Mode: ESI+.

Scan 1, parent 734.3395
strong (>30%): 167.071 [C9H11O3+] 181.050 [C9H9O4+] 191.071 [C11H11O3+] 491.192
medium (5-30%): 86.097 [C5H12N+] 107.050 [C7H7O+] 137.060 [C8H9O2+] 151.038 163.075 175.077 [C11H11O2+] 179.038 303.726 427.140 [C23H23O8+] 492.197 721.555
Annotation?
Best ion formula, uncertain: C37H52NO14+. RT 13.6 min.

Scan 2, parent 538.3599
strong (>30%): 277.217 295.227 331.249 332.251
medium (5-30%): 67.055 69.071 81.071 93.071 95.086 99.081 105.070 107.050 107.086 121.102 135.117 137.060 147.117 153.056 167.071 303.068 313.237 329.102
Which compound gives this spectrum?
By mass alone: 153.056 C8H9O3+, 147.117 C11H15+, 135.117 C10H15+, 121.102 C9H13+, 107.086 C8H11+, 107.050 C7H7O+, 105.070 C8H9+, 99.081 C6H11O+, 95.086 C7H11+, 93.071 C7H9+, 81.071 C6H9+, 69.071 C5H9+. RT 13.5 min.

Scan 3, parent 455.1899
strong (>30%): 411.200 [C19H32NaO8+ (loss of CO2)] 455.190 [C20H32NaO10+ precursor]
medium (5-30%): 289.054 [C9H14NaO9+] 369.189 [C17H30NaO7+ (loss of C3H2O3)] 412.204
weak (<5%): 95.086 [C7H11+] 203.053 207.136 [C11H20NaO2+] 245.063 336.222 354.234 370.193 393.279 394.292 437.269
What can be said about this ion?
C20H32NaO10+; most likely C20H32O10 as [M+Na]+. No structure assigned. RT 13.6 min.

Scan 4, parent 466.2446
strong (>30%): 107.050 [C7H7O+]
medium (5-30%): 60.045 83.086 [C6H11+] 85.029 [C4H5O2+] 93.071 [C7H9+] 108.053 137.061 [C8H9O2+] 167.070 [C9H11O3+] 268.264 304.284 367.210
weak (<5%): 69.071 [C5H9+] 81.071 [C6H9+] 89.060 97.066 109.029 120.027 121.102 [C9H13+] 127.039 219.176 [C15H23O+] 322.240 349.199
Annotation?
Best ion formula, uncertain: C24H36NO8+. RT 13.5 min.

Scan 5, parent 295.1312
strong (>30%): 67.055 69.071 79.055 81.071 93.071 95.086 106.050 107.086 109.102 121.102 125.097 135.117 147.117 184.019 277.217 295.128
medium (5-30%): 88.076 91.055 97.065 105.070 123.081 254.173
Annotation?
By mass alone: 147.117 C11H15+, 135.117 C10H15+, 125.097 C8H13O+, 123.081 C8H11O+, 121.102 C9H13+, 109.102 C8H13+, 107.086 C8H11+, 106.050 C3H8NO3+, 105.070 C8H9+, 97.065 C6H9O+, 95.086 C7H11+, 93.071 C7H9+, 91.055 C7H7+, 88.076 C4H10NO+, 81.071 C6H9+, 79.055 C6H7+, 69.071 C5H9+. Possible markers: 91.055 (benzyl or tropylium). RT 13.6 min.

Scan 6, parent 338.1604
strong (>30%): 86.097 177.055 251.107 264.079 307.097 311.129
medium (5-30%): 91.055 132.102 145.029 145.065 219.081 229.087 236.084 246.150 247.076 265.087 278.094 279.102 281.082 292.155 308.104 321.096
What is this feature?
Best ion formula, uncertain: C17H24NO6+. A better scan would help confirm this. RT 13.6 min.

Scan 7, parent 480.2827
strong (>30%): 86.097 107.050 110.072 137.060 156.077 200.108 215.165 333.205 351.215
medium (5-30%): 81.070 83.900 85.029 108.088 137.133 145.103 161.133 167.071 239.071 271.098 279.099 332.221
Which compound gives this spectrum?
By mass alone: 167.071 C9H11O3+, 161.133 C12H17+, 137.133 C10H17+, 110.072 C5H8N3+, 107.050 C7H7O+, 86.097 C5H12N+, 85.029 C4H5O2+, 81.070 C6H9+. Possible markers: 110.072 (histidine immonium), 86.097 (leucine or isoleucine immonium). RT 13.5 min.

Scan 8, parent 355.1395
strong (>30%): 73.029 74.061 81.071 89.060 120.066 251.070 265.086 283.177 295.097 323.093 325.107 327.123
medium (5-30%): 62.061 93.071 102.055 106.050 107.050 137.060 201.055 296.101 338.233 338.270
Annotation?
Best ion formula, uncertain: C17H23O8+. The call may need more than this one scan. RT 13.6 min.

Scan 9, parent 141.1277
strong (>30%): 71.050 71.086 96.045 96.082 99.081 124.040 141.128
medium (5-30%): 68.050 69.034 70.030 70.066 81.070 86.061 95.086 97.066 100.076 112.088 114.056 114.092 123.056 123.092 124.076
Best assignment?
Neutral losses: C3H6 to 99.081, C2H6O to 95.086. By mass alone: 112.088 C5H10N3+, 99.081 C6H11O+, 97.066 C6H9O+, 96.082 C6H10N+, 95.086 C7H11+, 81.070 C6H9+, 71.086 C5H11+, 69.034 C4H5O+. RT 13.7 min.

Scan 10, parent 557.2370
strong (>30%): 137.060 [C8H9O2+] 557.236 [C28H38NaO10+ precursor]
medium (5-30%): 107.050 [C7H7O+] 138.064
weak (<5%): 151.076 163.076 247.058 493.224 [C27H34NaO7+ (loss of CH2O2 + H2O)]
Best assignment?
C28H38NaO10+; most likely C28H38O10 as [M+Na]+. No structure assigned. RT 13.6 min.

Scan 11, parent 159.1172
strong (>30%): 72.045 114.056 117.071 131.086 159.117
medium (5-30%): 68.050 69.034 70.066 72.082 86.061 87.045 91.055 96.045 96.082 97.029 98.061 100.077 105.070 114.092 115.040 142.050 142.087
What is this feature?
Neutral losses: C2H4 to 131.086, C3H6 to 117.071, C5H8 to 91.055. By mass alone: 131.086 C10H11+, 117.071 C9H9+, 105.070 C8H9+, 91.055 C7H7+. Possible markers: 91.055 (benzyl or tropylium). RT 13.5 min.

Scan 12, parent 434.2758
strong (>30%): 74.061 81.071 [C6H9+] 93.071 [C7H9+] 95.086 [C7H11+] 102.056 106.050 120.066 133.102 [C10H13+] 209.081 [C11H13O4+] 219.175 [C15H23O+] 237.185 [C15H25O2+] 380.284 398.292
medium (5-30%): 60.045 67.055 [C5H7+] 107.086 [C8H11+] 119.086 [C9H11+] 121.102 [C9H13+] 181.050 [C9H9O4+] 233.082 [C13H13O4+] 236.108 [C16H14NO+] 417.153
What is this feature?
Best ion formula, uncertain: C21H40NO8+. The call may need more than this one scan. RT 13.6 min.

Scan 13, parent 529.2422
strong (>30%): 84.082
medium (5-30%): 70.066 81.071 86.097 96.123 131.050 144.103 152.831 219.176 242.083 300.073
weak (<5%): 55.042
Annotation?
By mass alone: 144.103 C7H14NO2+, 86.097 C5H12N+, 84.082 C5H10N+, 81.071 C6H9+. Possible markers: 84.082 (lysine or pipecolate immonium). RT 13.6 min.

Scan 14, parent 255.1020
strong (>30%): 197.097 [C14H13O+ (loss of C2H2O2)] 255.102 [C16H15O3+ precursor]
medium (5-30%): 178.078 [C14H10+•] 179.086 [C14H11+ (loss of C2H4O3)] 182.073 [C13H10O+•] 198.100 207.081 [C15H11O+ (loss of CH4O2)] 225.091 [C15H13O2+ (loss of CH2O)]
weak (<5%): 67.055 [C5H7+] 81.071 [C6H9+] 95.086 105.070 [C8H9+] 112.076 167.086 [C13H11+ (loss of C3H4O3)] 169.102 [C13H13+ (loss of C3H2O3)] 180.090 181.066 [C13H9O+ (loss of C3H6O2)] 195.081 [C14H11O+ (loss of C2H4O2)] 208.084 209.097 [C15H13O+ (loss of CH2O2)] 212.084 227.107
Best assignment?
C16H15O3+; most likely C16H14O3 as [M+H]+. No structure assigned. RT 13.6 min.

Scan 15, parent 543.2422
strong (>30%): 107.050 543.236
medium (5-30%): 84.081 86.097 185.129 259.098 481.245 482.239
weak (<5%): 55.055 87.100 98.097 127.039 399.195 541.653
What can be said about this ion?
By mass alone: 107.050 C7H7O+, 98.097 C6H12N+, 86.097 C5H12N+, 84.081 C5H10N+. Possible markers: 86.097 (leucine or isoleucine immonium), 84.081 (lysine or pipecolate immonium). RT 13.5 min.

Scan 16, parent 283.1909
strong (>30%): 67.055 [C5H7+] 69.071 [C5H9+] 79.055 [C6H7+] 81.071 [C6H9+] 89.060 91.055 [C7H7+] 93.071 [C7H9+] 95.086 [C7H11+] 97.065 [C6H9O+] 107.086 [C8H11+] 114.962 121.065 [C8H9O+] 121.102 [C9H13+] 133.086 135.117 [C10H15+] 147.045 [C9H7O2+] 247.170 [C16H23O2+ (loss of 2 H2O)] 265.180 [C16H25O3+ (loss of H2O)]
medium (5-30%): 62.061 109.102 [C8H13+] 131.086 [C10H11+] 223.171 [C14H23O2+ (loss of C2H4O2)]
What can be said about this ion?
C16H27O4+; most likely C16H26O4 as [M+H]+. No structure assigned. RT 13.7 min.

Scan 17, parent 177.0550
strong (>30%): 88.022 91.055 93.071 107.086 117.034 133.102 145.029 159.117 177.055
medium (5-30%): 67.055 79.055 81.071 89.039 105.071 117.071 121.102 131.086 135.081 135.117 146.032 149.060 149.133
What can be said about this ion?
C10H9O3+; most likely C10H8O3 as [M+H]+. No structure assigned. RT 13.5 min.

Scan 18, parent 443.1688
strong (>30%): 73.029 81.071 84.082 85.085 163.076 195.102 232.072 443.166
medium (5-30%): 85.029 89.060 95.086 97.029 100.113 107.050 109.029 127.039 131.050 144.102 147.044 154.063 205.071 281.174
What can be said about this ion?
By mass alone: 144.102 C7H14NO2+, 127.039 C6H7O3+, 109.029 C6H5O2+, 107.050 C7H7O+, 100.113 C6H14N+, 97.029 C5H5O2+, 95.086 C7H11+, 89.060 C4H9O2+, 85.029 C4H5O2+, 84.082 C5H10N+, 81.071 C6H9+, 73.029 C3H5O2+. Possible markers: 84.082 (lysine or pipecolate immonium). RT 13.5 min.

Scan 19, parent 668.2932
strong (>30%): 137.060 [C8H9O2+]
medium (5-30%): 138.064 189.052
weak (<5%): 177.055 205.047 339.121
Annotation?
Best ion formula, uncertain: C32H46NO14+. RT 13.6 min.

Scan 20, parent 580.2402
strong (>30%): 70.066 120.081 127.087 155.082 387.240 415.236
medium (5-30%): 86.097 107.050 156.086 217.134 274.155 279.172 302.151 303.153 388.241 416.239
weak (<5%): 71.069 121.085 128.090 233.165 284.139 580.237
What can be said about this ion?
By mass alone: 155.082 C7H11N2O2+, 127.087 C6H11N2O+, 120.081 C8H10N+, 107.050 C7H7O+, 86.097 C5H12N+. Possible markers: 120.081 (phenylalanine immonium), 86.097 (leucine or isoleucine immonium). RT 13.5 min.

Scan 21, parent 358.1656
strong (>30%): 255.102 [C16H15O3+]
medium (5-30%): 179.086 [C14H11+] 197.097 [C14H13O+] 207.081 [C15H11O+] 256.106
weak (<5%): 198.100 225.091 358.167 [C20H24NO5+ precursor]
Annotation?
Best ion formula, uncertain: C20H24NO5+. RT 13.6 min.

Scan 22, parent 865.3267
strong (>30%): 205.048 [C9H10NaO4+] 865.326 [C43H54NaO17+ precursor]
medium (5-30%): 175.037 [C8H8NaO3+] 455.169 [C23H28NaO8+]
weak (<5%): 137.060 [C8H9O2+] 189.053 [C9H10NaO3+] 218.056 232.071 442.155 456.174 505.821
Identity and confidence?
Best ion formula, uncertain: C43H54NaO17+. RT 13.6 min.
Ranked candidates for C43H54O17 [M+Na]+: COc1cc(C(O)C(CO)Oc2c(OC)cc(C(O)C(CO)Oc3c(OC)cc(C4OCC(Cc5cc(OC)c(O)c(OC)c5)C4CO)cc3OC)cc2OC)ccc1O (in silico): 14%; other: 86%

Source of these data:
Source: Cyrtopodium glutiniferum
MS platform: Q Exactive Plus
Study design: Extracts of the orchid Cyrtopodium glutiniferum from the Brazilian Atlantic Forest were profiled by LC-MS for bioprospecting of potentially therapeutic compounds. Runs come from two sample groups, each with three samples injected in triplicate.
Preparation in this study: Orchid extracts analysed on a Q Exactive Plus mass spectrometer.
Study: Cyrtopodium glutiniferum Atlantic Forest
